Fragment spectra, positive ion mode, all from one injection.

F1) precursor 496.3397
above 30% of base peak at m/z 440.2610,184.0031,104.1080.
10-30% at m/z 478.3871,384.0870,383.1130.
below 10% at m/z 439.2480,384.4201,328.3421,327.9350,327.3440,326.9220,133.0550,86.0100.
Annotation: The ion is C24H51NO7P+. Retention 34.3 min.

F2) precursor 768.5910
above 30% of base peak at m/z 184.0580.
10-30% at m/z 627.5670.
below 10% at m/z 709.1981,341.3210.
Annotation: Tentative composition C44H83NO7P+. Retention 34.3 min.

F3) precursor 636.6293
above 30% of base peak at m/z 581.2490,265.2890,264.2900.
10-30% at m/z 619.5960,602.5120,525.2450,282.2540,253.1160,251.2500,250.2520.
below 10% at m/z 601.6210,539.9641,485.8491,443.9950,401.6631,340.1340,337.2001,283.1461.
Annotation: Tentative composition C41H82NO3+. Some main peaks are unassigned, so the spectrum may be mixed. Retention 34.3 min.

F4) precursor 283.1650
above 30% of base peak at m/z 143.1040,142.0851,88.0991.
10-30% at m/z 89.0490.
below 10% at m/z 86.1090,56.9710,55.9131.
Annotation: Tentative composition C14H23N2O4+. A better scan would help confirm this. Estimated probability 0.73. Retention 34.4 min.
Peak assignments: m/z 142.0851 C7H12NO2+

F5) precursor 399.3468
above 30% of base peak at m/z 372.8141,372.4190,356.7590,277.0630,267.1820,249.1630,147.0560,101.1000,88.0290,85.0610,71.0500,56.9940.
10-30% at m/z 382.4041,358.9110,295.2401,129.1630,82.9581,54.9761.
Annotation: Tentative composition C24H47O4+. Some main peaks are unassigned, so the spectrum may be mixed. Retention 34.4 min.

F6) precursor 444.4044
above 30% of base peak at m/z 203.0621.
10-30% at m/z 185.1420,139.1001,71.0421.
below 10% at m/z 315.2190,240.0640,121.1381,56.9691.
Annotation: Tentative composition C26H54NO4+. A better scan would help confirm this. Some main peaks are unassigned, so the spectrum may be mixed. Retention 34.4 min.

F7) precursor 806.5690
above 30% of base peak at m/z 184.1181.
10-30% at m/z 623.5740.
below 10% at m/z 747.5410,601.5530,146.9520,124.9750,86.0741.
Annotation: Tentative composition C46H81NO8P+. Some main peaks are unassigned, so the spectrum may be mixed. Retention 34.4 min.

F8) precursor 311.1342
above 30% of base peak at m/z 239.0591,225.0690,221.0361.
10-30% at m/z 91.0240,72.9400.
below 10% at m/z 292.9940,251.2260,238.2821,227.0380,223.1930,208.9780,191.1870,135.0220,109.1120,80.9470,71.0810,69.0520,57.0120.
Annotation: Likely siloxane background ion. A better scan would help confirm this. Estimated probability 0.93. Retention 34.4 min.

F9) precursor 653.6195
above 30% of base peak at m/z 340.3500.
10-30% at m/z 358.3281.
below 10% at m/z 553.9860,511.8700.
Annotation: Tentative composition C40H81N2O4+. A better scan would help confirm this. Some main peaks are unassigned, so the spectrum may be mixed. Retention 34.4 min.

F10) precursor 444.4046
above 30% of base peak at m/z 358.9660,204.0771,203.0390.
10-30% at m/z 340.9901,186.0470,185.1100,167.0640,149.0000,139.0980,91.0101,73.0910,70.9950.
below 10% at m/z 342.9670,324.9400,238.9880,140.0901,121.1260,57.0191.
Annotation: Tentative composition C26H54NO4+. Some main peaks are unassigned, so the spectrum may be mixed. Retention 34.4 min.

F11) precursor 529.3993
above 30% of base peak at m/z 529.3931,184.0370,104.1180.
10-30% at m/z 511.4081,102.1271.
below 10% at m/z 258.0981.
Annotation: Unknown. Retention 34.4 min.

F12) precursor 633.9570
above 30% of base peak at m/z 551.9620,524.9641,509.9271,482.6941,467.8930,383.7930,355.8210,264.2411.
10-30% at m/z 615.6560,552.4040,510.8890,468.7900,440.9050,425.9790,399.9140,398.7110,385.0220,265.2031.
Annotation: Likely inorganic or metal-containing ion. Estimated probability 0.65. Retention 34.4 min.

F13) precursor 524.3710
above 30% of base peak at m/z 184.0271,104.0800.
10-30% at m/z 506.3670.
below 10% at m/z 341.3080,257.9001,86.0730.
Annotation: Tentative composition C26H55NO7P+. Estimated probability 0.82. Retention 34.4 min.
Peak assignments: m/z 184.0271 C8H9O3P+•

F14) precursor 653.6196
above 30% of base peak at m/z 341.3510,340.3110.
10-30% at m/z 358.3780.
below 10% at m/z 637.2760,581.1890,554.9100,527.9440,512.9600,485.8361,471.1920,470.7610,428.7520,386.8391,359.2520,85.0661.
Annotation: Tentative composition C40H81N2O4+. Estimated probability 0.72. Retention 34.4 min.
Peak assignments: m/z 340.3110 C25H40+•; m/z 341.3510 C21H45N2O+

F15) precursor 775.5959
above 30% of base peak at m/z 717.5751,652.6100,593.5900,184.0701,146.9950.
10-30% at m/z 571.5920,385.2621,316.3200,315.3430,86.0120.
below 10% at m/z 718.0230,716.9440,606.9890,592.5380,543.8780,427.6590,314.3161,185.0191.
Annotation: Likely the lipid PC 34:2 (C42H80NO8P, [M+NH4]+). Estimated probability 0.74. Retention 34.4 min.
Peak assignments: m/z 146.9950 C3H4N2O3P+; m/z 185.0191 C6H5N2O5+; m/z 316.3200 C19H42NO2+; m/z 385.2621 C27H33N2+; m/z 717.5751 C41H82O7P+ loss of CH2N2O

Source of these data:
Organism or sample type: Homo sapiens
MS platform: Orbitrap Eclipse
Material: plasma (NIST SRM 1950 reference material)
Method: MS/MS in quadrupole linear ion trap
Title: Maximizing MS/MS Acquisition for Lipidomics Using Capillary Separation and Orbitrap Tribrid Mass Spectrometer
Tags: lipidomics, nanoLC, tribrid instrument
MassIVE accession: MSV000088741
